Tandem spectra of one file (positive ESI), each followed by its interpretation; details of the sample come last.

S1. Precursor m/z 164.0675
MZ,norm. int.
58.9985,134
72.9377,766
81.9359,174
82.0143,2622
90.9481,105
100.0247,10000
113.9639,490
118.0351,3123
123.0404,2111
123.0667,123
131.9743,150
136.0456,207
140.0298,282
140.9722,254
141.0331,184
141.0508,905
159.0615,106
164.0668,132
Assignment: Reads as magnesium adduct ion (MgC6H10N3O+). Elutes at 1317 s.

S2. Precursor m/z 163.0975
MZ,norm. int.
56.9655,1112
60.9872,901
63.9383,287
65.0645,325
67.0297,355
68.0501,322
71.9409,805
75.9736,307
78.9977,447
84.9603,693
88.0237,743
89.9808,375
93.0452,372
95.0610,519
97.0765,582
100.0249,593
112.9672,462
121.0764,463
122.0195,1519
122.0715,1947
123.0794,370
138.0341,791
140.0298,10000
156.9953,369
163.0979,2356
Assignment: The ion is C8H11N4+. A better scan would help confirm this. Some main peaks are unassigned, so the spectrum may be mixed. Elutes at 1315 s.

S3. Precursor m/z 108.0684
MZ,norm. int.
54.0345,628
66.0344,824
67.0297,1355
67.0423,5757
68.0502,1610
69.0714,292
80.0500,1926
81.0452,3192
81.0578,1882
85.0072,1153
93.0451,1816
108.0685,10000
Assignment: Mass differences fit HCN to 81.0578. Low-mass fragments fit 93.0451 C5H5N2+, 81.0452 C4H5N2+, 80.0500 C5H6N+, 68.0502 C4H6N+, 67.0297 C3H3N2+, 66.0344 C4H4N+, 54.0345 C3H4N+. Elutes at 1314 s.

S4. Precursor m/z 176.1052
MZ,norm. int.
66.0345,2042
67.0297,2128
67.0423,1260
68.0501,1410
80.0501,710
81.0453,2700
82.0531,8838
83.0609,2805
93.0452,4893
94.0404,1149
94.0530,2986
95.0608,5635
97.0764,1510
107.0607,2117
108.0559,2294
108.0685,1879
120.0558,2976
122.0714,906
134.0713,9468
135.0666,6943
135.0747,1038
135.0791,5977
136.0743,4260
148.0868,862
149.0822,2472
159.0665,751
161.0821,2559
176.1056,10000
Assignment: Low-mass fragments fit 148.0868 C8H10N3+, 134.0713 C7H8N3+, 122.0714 C6H8N3+, 120.0558 C6H6N3+, 108.0559 C5H6N3+, 107.0607 C6H7N2+, 97.0764 C5H9N2+, 83.0609 C4H7N2+, 80.0501 C5H6N+, 68.0501 C4H6N+, 66.0345 C4H4N+. Elutes at 1313 s.

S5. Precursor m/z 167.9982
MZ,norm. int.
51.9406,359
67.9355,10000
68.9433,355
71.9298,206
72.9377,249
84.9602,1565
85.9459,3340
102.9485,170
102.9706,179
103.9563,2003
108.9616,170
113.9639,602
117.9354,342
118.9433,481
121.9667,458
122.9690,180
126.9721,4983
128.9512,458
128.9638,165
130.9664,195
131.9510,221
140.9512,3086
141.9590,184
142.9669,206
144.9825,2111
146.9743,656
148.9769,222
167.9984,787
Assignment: Likely inorganic or metal-containing ion. Elutes at 1319 s.

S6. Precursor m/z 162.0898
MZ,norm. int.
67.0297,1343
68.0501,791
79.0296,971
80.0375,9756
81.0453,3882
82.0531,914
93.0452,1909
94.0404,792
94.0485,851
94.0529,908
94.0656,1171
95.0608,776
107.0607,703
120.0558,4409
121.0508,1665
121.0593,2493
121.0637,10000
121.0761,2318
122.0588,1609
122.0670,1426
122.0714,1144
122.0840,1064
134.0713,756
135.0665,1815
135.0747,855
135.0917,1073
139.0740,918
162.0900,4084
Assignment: Low-mass fragments fit 134.0713 C7H8N3+, 122.0714 C6H8N3+, 121.0761 C7H9N2+, 120.0558 C6H6N3+, 107.0607 C6H7N2+, 95.0608 C5H7N2+, 94.0656 C6H8N+, 94.0404 C4H4N3+, 93.0452 C5H5N2+, 68.0501 C4H6N+. Elutes at 1313 s.

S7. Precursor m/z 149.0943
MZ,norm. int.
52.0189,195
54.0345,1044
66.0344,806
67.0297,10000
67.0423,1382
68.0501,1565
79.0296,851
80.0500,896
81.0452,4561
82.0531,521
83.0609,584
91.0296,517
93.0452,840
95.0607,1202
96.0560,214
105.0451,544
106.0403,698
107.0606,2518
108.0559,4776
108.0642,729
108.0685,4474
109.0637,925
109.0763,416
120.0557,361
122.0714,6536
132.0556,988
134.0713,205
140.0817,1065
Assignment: Low-mass fragments fit 122.0714 C6H8N3+, 108.0559 C5H6N3+, 107.0606 C6H7N2+, 106.0403 C5H4N3+, 105.0451 C6H5N2+, 95.0607 C5H7N2+, 93.0452 C5H5N2+, 91.0296 C5H3N2+, 83.0609 C4H7N2+, 81.0452 C4H5N2+, 80.0500 C5H6N+, 79.0296 C4H3N2+. Elutes at 1312 s.

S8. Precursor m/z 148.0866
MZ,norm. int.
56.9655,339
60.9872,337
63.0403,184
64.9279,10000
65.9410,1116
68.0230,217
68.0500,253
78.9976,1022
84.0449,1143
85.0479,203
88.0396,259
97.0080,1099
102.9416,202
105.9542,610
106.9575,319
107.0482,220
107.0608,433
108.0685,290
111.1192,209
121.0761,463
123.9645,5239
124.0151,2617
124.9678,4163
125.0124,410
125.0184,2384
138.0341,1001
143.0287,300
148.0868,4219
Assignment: The ion is C8H10N3+. A better scan would help confirm this. Some main peaks are unassigned, so the spectrum may be mixed. Elutes at 1316 s.

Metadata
Organism or sample type: Arabidopsis thaliana
Mass spectrometer: Q Exactive
Extract: methanol-water (1:1)
Treatment: wounding
Time: 0 h after wounding
Genotype: wild type (Col)
Material: leaves
Method: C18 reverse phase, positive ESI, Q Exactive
Setting: far-red enriched light
Title: Athaliana WT mutant 0-6h positive mode
Accession: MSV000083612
